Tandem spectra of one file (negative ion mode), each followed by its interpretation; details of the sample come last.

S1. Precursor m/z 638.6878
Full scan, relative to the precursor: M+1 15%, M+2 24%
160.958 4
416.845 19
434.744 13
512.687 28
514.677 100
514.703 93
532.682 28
Reads as inorganic or metal-containing ion. RT = 5.5 min Collision energy 30.

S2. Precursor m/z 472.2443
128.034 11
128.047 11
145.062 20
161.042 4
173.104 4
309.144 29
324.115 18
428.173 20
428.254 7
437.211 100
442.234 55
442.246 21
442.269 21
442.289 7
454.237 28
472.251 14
Mass differences fit CH2O to 442.234. Fragments with one fitting formula: 145.062 C5H9N2O3-. RT = 5.7 min Collision energy 30.

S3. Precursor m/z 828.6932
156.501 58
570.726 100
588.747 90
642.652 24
Ion formula probably C48H94NO9-. Some main peaks are unassigned, so the spectrum may be mixed. RT = 5.5 min Collision energy 30.

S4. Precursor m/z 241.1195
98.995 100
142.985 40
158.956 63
The ion is C11H17N2O4-. This ion alone may not settle the call. Some main peaks are unassigned, so the spectrum may be mixed. RT = 5.7 min Collision energy 30.

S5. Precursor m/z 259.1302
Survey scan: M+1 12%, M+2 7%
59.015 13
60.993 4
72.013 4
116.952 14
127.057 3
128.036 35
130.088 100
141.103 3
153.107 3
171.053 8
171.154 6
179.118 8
The ion is C11H19N2O5-. A better scan would help confirm this. RT = 5.6 min Collision energy 30.
Annotated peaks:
179.118 = C10H15N2O-
130.088 = C6H12NO2-
60.993 = CHO3-
59.015 = C2H3O2-

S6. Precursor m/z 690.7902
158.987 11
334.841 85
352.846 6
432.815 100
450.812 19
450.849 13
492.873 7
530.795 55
Reads as inorganic or metal-containing ion. RT = 5.5 min Collision energy 30.

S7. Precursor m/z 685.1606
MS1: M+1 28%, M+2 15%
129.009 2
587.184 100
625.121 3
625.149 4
Ion formula probably C29H33O19-. This ion alone may not settle the call. Some main peaks are unassigned, so the spectrum may be mixed. RT = 5.5 min Collision energy 30.

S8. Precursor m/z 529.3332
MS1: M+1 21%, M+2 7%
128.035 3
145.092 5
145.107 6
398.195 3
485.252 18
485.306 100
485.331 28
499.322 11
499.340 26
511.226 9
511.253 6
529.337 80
Mass differences fit CH2O to 499.322. Formula candidates: C23H49N2O11- 0.12. RT = 5.7 min Collision energy 30.

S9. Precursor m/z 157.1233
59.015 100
Ion C9H17O2-, likely [M-H]- of C9H18O2; structure open. A better scan would help confirm this. The spectrum may be mixed. RT = 5.6 min Collision energy 30.
Chance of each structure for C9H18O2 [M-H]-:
0.29 Heptyl acetate, CCCCCCCOC(C)=O
0.71 not listed
Annotated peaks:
59.015 = C2H3O2-

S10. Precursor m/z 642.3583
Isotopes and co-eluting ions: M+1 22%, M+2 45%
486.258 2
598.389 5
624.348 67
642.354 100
Ion formula probably C27H48N9O9-. RT = 5.7 min Collision energy 30.
Annotated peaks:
642.354 = C27H48N9O9- (precursor)
624.348 = C27H46N9O8-

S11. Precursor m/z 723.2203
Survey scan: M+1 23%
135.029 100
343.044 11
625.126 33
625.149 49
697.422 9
Formula candidates: C37H40O13P- 0.15. RT = 5.6 min Collision energy 30.

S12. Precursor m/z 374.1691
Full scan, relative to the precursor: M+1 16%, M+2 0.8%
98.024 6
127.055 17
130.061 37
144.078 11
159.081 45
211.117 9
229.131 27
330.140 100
Fragments with one fitting formula: 127.055 C10H7-, 98.024 C4H4NO2-. RT = 5.7 min Collision energy 30.

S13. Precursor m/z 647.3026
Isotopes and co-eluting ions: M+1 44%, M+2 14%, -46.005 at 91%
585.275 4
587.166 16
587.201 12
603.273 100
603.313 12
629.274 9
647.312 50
Mass differences fit CO2 to 603.313. Formula candidates: C41H43O7- 0.38. RT = 5.7 min Collision energy 30.

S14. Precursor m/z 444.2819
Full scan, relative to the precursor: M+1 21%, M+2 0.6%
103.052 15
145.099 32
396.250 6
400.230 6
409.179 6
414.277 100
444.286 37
Ion formula probably C20H38N5O6-. A better scan would help confirm this. RT = 5.7 min Collision energy 30.

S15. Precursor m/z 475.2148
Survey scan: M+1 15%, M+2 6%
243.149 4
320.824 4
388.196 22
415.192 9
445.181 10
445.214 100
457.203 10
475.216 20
Formula candidates: C30H27N4O2- 0.10. RT = 5.6 min Collision energy 30.

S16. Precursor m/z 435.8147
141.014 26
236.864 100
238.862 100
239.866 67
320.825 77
Ion formula probably C13H6Br2Cl2NO2-. Some main peaks are unassigned, so the spectrum may be mixed. RT = 5.5 min Collision energy 30.

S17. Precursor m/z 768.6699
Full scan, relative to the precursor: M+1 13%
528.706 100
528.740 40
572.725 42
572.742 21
Ion formula probably C46H90NO7-. This ion alone may not settle the call. Some main peaks are unassigned, so the spectrum may be mixed. RT = 5.5 min Collision energy 30.

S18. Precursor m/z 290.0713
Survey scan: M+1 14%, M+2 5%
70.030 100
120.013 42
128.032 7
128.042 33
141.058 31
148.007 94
Fragments with one fitting formula: 70.030 C3H4NO-. RT = 5.7 min Collision energy 30.

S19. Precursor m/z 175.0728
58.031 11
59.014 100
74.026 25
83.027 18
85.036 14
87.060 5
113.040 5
Ion C6H11N2O4-, likely [M-H]- of C6H12N2O4; structure open. A better scan would help confirm this. The spectrum may be mixed. RT = 5.5 min Collision energy 30.
Annotated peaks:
74.026 = C2H4NO2-
59.014 = C2H3O2-

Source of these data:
Species named by the depositors: Galaxea fascicularis, Clavularia inflata
MS platform: ABI Sciex 6600 TripleTOF
Study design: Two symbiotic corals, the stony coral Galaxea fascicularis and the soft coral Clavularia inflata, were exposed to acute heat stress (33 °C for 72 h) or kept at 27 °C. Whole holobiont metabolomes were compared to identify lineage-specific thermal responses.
Time: 72 h
Material: whole coral holobiont
Method: HILIC, negative mode
Treatment: control (27 °C)
Sample: chromatography: HILIC; ACQUITY UPLC BEH Amide (100 x 2.1mm,1.7um)
Study: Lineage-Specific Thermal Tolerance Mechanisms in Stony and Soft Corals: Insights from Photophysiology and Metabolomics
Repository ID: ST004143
